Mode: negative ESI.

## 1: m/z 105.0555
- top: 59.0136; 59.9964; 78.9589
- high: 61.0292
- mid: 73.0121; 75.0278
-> Ion formula probably C4H9O3-. The call may need more than this one scan. Some main peaks are unassigned, so the spectrum may be mixed. Retention 9.5 min. CE 40.

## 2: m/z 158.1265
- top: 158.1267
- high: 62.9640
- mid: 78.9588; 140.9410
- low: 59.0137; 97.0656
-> Ion formula probably C9H17O2-. The selected precursor is its M+1 isotope peak. Retention 9.5 min. CE 40.

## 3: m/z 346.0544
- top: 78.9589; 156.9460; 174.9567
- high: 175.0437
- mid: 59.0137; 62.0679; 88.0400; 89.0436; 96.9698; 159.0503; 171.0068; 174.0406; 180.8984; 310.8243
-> Ion formula probably C10H13N5O7P-. This scan alone may not settle the call. Retention 9.5 min. CE 40.

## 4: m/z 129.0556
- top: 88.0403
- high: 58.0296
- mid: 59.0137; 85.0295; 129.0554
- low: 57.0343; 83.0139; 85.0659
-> The ion is C6H9O3-. The spectrum may be mixed. Retention 9.5 min. CE 40.

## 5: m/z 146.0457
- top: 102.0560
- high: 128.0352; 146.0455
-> Tentatively glutamic acid, NC(CCC(=O)O)C(=O)O (C5H9NO4, [M-H]-). Class: Carboxylic acids and derivatives. Retention 9.5 min. CE 40.
Annotated peaks: 146.0455 C5H8NO4- precursor; 128.0352 C5H6NO3- (loss of H2O); 102.0560 C4H8NO2- (loss of CO2)
Chance of each structure for C5H9NO4 [M-H]-: glutamic acid, NC(CCC(=O)O)C(=O)O, p=0.64; none of these, p=0.36

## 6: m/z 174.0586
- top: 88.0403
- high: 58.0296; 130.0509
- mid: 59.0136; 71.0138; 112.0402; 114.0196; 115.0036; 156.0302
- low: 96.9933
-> Formula: undetermined. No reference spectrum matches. The spectrum may be mixed. Retention 9.5 min. CE 40.

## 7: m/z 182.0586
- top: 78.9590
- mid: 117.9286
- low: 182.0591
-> Reads as inorganic or metal-containing ion. Retention 9.5 min. CE 40.

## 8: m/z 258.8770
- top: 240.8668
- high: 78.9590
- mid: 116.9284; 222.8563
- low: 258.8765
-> Reads as inorganic or metal-containing ion. Retention 9.5 min. CE 40.

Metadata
Mass spectrometer: Thermo Q Exactive HF-X Orbitrap
Run type: pooled QC
Method: data-dependent MS/MS, negative mode
Run details: chromatography: HILIC; SeQuant ZIC- pHILIC (150 x 2.1mm,5um); material: Brain
Study: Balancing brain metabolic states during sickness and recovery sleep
